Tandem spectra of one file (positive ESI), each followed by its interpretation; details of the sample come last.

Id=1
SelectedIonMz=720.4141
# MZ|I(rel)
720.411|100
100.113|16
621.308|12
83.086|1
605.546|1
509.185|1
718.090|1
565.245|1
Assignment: Tentative formulas, best first: C35H62NO14+ 0.16. Fragments with one fitting formula: 100.113 C6H14N+, 83.086 C6H11+. Elutes at 4.8 min.

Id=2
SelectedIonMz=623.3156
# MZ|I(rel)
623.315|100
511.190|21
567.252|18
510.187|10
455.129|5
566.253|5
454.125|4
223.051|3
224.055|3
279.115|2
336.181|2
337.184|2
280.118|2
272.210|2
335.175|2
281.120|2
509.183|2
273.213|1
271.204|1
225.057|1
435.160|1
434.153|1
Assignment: Tentative composition C33H51O7P2+. What was isolated is the M+2 isotope of that ion. Elutes at 4.8 min.

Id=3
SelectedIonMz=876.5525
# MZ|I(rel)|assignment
599.503|100|C39H67O4+
859.529|17|C45H80O13P+ (NH3 lost)
876.558|15|C45H83NO13P+ (precursor)
Assignment: Ion C45H83NO13P+, likely [M+NH4]+ of C45H79O13P; structure open. Estimated probability 0.78. Elutes at 4.9 min.

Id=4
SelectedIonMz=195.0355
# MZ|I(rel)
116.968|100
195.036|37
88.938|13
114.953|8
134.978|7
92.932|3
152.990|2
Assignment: Reads as inorganic or metal-containing ion. Estimated probability 0.80. Elutes at 5.0 min.

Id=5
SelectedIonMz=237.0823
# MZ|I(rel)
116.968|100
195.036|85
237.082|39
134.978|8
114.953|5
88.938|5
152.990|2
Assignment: Probably not a sample metabolite as such: calcium adduct ion, CaC8H21O3S+. Estimated probability 0.93. Elutes at 5.0 min.

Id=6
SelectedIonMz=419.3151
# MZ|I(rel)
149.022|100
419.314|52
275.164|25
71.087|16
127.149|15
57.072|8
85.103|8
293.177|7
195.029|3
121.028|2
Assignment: Tentative composition C26H43O4+. This spectrum alone may not be enough to confirm it. Elutes at 5.0 min.

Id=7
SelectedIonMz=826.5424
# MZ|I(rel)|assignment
549.486|100|C35H65O4+
809.514|12|C41H78O13P+ (NH3 lost)
826.540|11|C41H81NO13P+ (precursor)
Assignment: Tentatively the lipid PI 32:1 (C41H77O13P, [M+NH4]+). Estimated probability 0.68. Elutes at 5.0 min.

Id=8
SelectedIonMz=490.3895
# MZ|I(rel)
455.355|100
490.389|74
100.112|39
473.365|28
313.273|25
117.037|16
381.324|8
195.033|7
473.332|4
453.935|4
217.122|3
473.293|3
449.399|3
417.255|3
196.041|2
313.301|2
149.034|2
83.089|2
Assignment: Tentative formulas, best first: C30H52NO4+ 0.84. Under C30H52NO4+: main product ions: 473.365 C30H49O4+, 455.355 C30H47O3+, 313.273 C19H37O3+. Losses from the precursor: NH3 to 473.365, H2O + NH3 to 455.355. Elutes at 5.1 min.

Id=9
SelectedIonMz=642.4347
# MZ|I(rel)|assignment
625.408|100|C38H57O7+ (NH3 lost)
642.441|46|C38H60NO7+ (precursor)
195.036|16|
105.071|10|C8H9+
607.497|10|
505.352|8|C30H49O6+
625.325|8|
527.401|8|
507.417|6|C35H55O2+
385.289|5|
385.303|4|
607.535|3|
196.039|2|
371.065|2|
313.275|2|
448.368|2|
Assignment: Tentative composition C38H60NO7+. Estimated probability 0.51. Elutes at 5.1 min.
Ranked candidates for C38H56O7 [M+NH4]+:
CCCCCCCCCCCCCCCC(=O)OCC(O)C1OC(c2ccc(C)cc2)OC2COC(c3ccc(C)cc3)OC21 (in silico) 10%
other 90%

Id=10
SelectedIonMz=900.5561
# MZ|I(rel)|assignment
623.500|100|
883.530|17|C47H80O13P+ (NH3 lost)
900.556|12|C47H83NO13P+ (precursor)
313.274|2|
Assignment: Ion C47H83NO13P+, likely [M+NH4]+ of C47H79O13P; structure open. Estimated probability 0.90. Elutes at 5.1 min.

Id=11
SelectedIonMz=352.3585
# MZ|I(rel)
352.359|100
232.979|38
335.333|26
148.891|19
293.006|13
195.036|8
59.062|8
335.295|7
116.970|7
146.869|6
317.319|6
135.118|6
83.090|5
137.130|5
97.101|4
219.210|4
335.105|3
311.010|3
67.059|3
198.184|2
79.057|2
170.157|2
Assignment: Losses from the precursor: NH3 to 335.333. Fragments with one fitting formula: 135.118 C10H15+, 97.101 C7H13+. Elutes at 5.1 min.

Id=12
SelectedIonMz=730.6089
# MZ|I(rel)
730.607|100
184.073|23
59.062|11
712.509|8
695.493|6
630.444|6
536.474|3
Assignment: Tentative composition C42H85NO6P+. Elutes at 5.1 min.

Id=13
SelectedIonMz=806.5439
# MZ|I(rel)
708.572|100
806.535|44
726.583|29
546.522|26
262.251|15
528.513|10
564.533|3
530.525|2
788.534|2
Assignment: The ion is C42H80NO11S+. Elutes at 5.1 min.

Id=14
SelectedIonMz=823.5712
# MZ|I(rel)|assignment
708.571|100|
806.535|44|
726.582|34|
546.522|22|C36H68NO2+
262.253|11|C18H32N+
528.514|8|
823.566|6|C42H83N2O11S+ (precursor)
564.535|4|C36H70NO3+
788.528|4|
726.518|3|
423.348|3|
530.524|2|
Assignment: Tentatively the lipid SHexCer 36:2;O2 (C42H79NO11S, [M+NH4]+). Estimated probability 0.61. Elutes at 5.1 min.

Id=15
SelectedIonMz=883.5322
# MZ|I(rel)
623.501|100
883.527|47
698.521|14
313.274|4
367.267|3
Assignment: Ion C47H80O13P+, likely [M+H]+ of C47H79O13P; structure open. Estimated probability 0.82. Elutes at 5.1 min.

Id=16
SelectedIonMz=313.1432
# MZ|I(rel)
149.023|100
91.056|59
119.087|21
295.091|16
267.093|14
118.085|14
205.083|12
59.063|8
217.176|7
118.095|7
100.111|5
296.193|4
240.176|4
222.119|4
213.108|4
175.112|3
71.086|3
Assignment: Fragments with one fitting formula: 119.087 C9H11+, 91.056 C7H7+. Possible markers: 91.056 (benzyl or tropylium). Elutes at 5.1 min.

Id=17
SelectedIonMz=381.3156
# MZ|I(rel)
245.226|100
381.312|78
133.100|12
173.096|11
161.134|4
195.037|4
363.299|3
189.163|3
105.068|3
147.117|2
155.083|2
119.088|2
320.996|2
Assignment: Tentative formulas, best first: C27H41O+ 0.75. Under C27H41O+: main product ions: 245.226 C18H29+, 173.096 C12H13O+, 161.134 C12H17+. Elutes at 5.1 min.

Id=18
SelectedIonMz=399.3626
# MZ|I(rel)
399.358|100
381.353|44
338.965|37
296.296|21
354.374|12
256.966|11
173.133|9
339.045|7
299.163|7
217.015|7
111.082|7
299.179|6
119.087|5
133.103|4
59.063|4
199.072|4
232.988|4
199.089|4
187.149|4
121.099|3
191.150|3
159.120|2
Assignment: Losses from the precursor: H2O to 381.353. Fragments with one fitting formula: 173.133 C13H17+, 133.103 C10H13+, 119.087 C9H11+, 111.082 C7H11O+. Elutes at 5.1 min.

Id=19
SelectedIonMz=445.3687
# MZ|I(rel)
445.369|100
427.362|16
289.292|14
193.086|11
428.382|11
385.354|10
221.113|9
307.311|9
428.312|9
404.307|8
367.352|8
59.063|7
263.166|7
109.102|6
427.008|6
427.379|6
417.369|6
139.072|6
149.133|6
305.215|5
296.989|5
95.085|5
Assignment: Tentative composition C29H49O3+. A better scan would help confirm this. Elutes at 5.1 min.

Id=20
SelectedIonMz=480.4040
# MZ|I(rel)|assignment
480.402|100|C29H54NO4+ (precursor)
445.368|32|C29H49O3+ (H2O + NH3 lost)
339.290|20|C21H39O3+
439.358|9|
281.051|8|
372.976|7|
174.150|6|C9H20NO2+
427.345|5|
381.311|5|
156.136|4|
88.077|4|
193.084|4|
223.063|4|
307.294|4|
195.044|3|
463.382|3|C29H51O4+ (NH3 lost)
289.289|3|C21H37+
439.332|2|
107.084|2|
100.111|2|
173.096|1|C12H13O+
355.064|1|
Assignment: Tentative composition C29H54NO4+. Estimated probability 0.82. Elutes at 5.1 min.

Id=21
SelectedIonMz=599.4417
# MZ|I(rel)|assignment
469.383|100|
313.273|69|C19H37O3+
581.433|47|C33H61N2O4S+ (H2O lost)
392.354|21|C25H46NO2+
203.179|8|C15H23+
149.074|7|C5H13N2OS+
119.084|5|
350.339|5|
195.035|5|
375.332|4|C22H47O2S+
81.070|4|
239.236|4|
367.289|4|
Assignment: Ion C33H63N2O5S+, likely [M+H]+ of C33H62N2O5S; structure open. Estimated probability 0.71. Elutes at 5.1 min.
Ranked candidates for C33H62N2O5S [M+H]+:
CCCCCCCCC=CCCCCCCCCCCCC(=O)SCCNC(=O)CCNC(=O)C(O)C(C)(C)CO (in silico) 12%
CCCCCCCCC=CCCCCCCCCCCCC(=O)N(CCC(=O)NCCS)C(=O)C(O)C(C)(C)CO (in silico) 3%
other 85%

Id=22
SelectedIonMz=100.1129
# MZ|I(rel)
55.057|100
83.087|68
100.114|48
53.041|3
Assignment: The ion is C6H14N+. Elutes at 5.2 min.

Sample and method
Organism or sample type: Mus musculus
Sample: material: sciatic nerve; treatment: high-fat diet (54% kcal lard); time: 36 weeks of age; method: QTOF positive mode; strain: BKS (C57BLKS/J); genotype: db/+ heterozygote
Title: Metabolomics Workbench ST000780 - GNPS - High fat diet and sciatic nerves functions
